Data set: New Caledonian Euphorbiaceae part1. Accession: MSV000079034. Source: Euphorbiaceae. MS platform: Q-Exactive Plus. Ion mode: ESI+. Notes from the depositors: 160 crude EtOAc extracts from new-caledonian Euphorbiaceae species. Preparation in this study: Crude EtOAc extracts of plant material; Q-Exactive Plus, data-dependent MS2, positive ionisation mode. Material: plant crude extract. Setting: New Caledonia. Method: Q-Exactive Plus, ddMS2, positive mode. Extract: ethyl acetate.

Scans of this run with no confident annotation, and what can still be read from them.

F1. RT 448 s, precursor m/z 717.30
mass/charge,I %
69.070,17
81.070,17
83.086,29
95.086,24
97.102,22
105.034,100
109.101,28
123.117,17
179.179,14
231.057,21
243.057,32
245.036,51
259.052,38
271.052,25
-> Small ions: 123.117 C9H15+, 109.101 C8H13+, 97.102 C7H13+, 95.086 C7H11+, 83.086 C6H11+, 81.070 C6H9+, 69.070 C5H9+.

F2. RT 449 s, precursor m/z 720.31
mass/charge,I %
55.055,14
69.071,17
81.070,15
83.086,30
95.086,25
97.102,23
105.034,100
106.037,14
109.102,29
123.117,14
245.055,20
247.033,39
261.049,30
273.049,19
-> Small ions: 123.117 C9H15+, 109.102 C8H13+, 97.102 C7H13+, 95.086 C7H11+, 83.086 C6H11+, 81.070 C6H9+, 69.071 C5H9+, 55.055 C4H7+.

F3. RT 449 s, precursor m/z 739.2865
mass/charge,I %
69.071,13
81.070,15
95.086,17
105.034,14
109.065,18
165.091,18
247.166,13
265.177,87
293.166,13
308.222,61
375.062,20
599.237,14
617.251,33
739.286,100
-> Small ions: 95.086 C7H11+, 81.070 C6H9+, 69.071 C5H9+.

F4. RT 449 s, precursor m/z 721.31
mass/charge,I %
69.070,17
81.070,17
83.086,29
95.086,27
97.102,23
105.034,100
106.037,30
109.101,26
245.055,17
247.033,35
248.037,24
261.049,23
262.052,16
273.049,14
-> Small ions: 109.101 C8H13+, 97.102 C7H13+, 95.086 C7H11+, 83.086 C6H11+, 81.070 C6H9+, 69.070 C5H9+.

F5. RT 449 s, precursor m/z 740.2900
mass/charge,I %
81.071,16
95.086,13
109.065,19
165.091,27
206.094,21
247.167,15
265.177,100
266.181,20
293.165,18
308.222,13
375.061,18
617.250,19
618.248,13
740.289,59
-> Small ions: 109.065 C7H9O+, 95.086 C7H11+, 81.071 C6H9+.

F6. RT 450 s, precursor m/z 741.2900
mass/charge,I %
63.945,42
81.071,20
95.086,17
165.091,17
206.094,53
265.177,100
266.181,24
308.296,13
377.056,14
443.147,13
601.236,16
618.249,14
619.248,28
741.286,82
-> Small ions: 95.086 C7H11+, 81.071 C6H9+.

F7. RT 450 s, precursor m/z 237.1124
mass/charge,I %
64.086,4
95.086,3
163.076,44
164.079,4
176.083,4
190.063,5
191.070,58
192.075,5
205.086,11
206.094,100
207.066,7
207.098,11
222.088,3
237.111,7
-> No confident match or formula.

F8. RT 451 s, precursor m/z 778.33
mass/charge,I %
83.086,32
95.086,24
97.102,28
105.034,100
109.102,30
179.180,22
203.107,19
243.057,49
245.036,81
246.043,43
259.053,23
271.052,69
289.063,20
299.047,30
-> Small ions: 109.102 C8H13+, 97.102 C7H13+, 95.086 C7H11+, 83.086 C6H11+.

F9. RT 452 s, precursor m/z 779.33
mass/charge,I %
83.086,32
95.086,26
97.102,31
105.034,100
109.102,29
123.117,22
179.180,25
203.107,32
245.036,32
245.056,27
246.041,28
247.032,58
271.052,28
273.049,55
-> Small ions: 123.117 C9H15+, 109.102 C8H13+, 97.102 C7H13+, 95.086 C7H11+, 83.086 C6H11+.

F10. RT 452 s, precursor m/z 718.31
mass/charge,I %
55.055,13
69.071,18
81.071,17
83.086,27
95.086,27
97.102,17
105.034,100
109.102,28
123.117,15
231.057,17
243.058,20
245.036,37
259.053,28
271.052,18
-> Small ions: 123.117 C9H15+, 109.102 C8H13+, 97.102 C7H13+, 95.086 C7H11+, 83.086 C6H11+, 81.071 C6H9+, 69.071 C5H9+, 55.055 C4H7+.

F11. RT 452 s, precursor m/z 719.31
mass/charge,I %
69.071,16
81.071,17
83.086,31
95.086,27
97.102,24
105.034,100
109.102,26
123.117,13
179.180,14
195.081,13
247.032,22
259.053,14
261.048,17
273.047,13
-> Small ions: 123.117 C9H15+, 109.102 C8H13+, 97.102 C7H13+, 95.086 C7H11+, 83.086 C6H11+, 81.071 C6H9+, 69.071 C5H9+.

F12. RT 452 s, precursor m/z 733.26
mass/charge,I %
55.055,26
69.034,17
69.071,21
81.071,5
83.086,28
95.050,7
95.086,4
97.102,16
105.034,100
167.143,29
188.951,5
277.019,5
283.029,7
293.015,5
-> Small ions: 97.102 C7H13+, 95.050 C6H7O+, 83.086 C6H11+, 69.071 C5H9+, 69.034 C4H5O+, 55.055 C4H7+.

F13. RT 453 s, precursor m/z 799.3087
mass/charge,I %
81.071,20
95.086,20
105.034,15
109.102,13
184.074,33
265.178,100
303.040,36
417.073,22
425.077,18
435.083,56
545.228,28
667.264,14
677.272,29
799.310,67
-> Small ions: 109.102 C8H13+, 95.086 C7H11+, 81.071 C6H9+.

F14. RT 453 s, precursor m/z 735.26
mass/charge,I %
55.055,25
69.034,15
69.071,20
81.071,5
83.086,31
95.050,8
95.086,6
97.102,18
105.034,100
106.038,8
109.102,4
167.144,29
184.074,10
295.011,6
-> Small ions: 167.144 C11H19O+, 97.102 C7H13+, 95.086 C7H11+, 95.050 C6H7O+, 83.086 C6H11+, 81.071 C6H9+, 69.071 C5H9+, 69.034 C4H5O+, 55.055 C4H7+.

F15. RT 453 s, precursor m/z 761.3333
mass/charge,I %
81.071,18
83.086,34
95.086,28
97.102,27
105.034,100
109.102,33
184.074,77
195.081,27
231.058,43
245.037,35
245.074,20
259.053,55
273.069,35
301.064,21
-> Small ions: 109.102 C8H13+, 97.102 C7H13+, 95.086 C7H11+, 83.086 C6H11+, 81.071 C6H9+.

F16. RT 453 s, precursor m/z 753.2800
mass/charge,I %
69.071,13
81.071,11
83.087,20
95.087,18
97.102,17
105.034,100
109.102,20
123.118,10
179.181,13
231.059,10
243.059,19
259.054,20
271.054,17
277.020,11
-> Small ions: 123.118 C9H15+, 109.102 C8H13+, 97.102 C7H13+, 95.087 C7H11+, 83.087 C6H11+, 81.071 C6H9+, 69.071 C5H9+.

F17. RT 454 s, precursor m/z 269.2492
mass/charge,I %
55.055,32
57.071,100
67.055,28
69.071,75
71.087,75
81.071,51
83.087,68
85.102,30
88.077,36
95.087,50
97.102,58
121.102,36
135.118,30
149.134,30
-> No annotation.

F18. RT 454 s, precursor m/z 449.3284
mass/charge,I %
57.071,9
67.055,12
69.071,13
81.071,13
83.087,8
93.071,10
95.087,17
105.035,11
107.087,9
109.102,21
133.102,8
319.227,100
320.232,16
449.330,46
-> Not annotated.

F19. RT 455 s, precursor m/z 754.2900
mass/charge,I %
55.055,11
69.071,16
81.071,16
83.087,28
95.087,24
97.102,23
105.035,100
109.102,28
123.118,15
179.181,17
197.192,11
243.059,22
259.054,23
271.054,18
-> Small ions: 109.102 C8H13+, 95.087 C7H11+.

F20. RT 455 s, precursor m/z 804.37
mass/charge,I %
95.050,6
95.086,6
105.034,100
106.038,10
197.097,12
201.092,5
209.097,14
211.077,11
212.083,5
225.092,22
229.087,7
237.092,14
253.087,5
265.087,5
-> Small ions: 95.086 C7H11+, 95.050 C6H7O+.

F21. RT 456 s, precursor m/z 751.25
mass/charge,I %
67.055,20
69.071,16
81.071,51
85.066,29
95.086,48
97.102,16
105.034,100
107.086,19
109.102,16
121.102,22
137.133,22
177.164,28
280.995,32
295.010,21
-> Small ions: 137.133 C10H17+, 121.102 C9H13+, 109.102 C8H13+, 107.086 C8H11+, 97.102 C7H13+, 95.086 C7H11+, 85.066 C5H9O+, 81.071 C6H9+, 69.071 C5H9+, 67.055 C5H7+.

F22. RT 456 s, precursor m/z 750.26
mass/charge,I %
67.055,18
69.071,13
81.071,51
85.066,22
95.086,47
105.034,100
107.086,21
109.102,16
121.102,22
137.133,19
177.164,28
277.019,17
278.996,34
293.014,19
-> Small ions: 137.133 C10H17+, 121.102 C9H13+, 109.102 C8H13+, 107.086 C8H11+, 95.086 C7H11+, 85.066 C5H9O+, 81.071 C6H9+, 69.071 C5H9+, 67.055 C5H7+.

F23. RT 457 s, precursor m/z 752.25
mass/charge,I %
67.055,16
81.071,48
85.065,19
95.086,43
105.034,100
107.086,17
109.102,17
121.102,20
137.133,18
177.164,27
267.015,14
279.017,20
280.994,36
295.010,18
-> Small ions: 137.133 C10H17+, 121.102 C9H13+, 109.102 C8H13+, 107.086 C8H11+, 95.086 C7H11+, 85.065 C5H9O+, 81.071 C6H9+, 67.055 C5H7+.

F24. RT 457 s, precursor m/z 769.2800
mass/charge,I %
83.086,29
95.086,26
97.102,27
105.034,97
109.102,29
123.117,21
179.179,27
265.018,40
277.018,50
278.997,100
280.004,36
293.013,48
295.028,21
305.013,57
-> Small ions: 123.117 C9H15+, 109.102 C8H13+, 97.102 C7H13+, 95.086 C7H11+, 83.086 C6H11+.

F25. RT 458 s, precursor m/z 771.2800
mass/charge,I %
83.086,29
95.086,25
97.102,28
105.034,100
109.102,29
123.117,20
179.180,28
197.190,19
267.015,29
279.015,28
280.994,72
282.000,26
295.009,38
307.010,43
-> Small ions: 123.117 C9H15+, 109.102 C8H13+, 97.102 C7H13+, 95.086 C7H11+, 83.086 C6H11+.

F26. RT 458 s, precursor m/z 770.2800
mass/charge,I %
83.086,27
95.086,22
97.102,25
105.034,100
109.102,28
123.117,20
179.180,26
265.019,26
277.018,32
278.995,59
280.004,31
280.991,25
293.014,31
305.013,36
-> Small ions: 123.117 C9H15+, 109.102 C8H13+, 97.102 C7H13+, 95.086 C7H11+, 83.086 C6H11+.

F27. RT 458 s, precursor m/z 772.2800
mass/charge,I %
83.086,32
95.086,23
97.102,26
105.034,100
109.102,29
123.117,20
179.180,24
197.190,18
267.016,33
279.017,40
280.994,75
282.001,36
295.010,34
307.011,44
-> Small ions: 123.117 C9H15+, 109.102 C8H13+, 97.102 C7H13+, 95.086 C7H11+, 83.086 C6H11+.

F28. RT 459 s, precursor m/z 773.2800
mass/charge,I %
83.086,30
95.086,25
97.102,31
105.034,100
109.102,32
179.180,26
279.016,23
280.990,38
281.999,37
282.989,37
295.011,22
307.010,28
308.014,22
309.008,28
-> Small ions: 109.102 C8H13+, 97.102 C7H13+, 95.086 C7H11+, 83.086 C6H11+.

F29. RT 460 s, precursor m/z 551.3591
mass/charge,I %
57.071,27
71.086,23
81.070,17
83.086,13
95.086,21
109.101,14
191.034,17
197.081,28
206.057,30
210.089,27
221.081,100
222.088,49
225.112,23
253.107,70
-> Small ions: 109.101 C8H13+, 95.086 C7H11+, 83.086 C6H11+, 81.070 C6H9+, 71.086 C5H11+, 57.071 C4H9+.
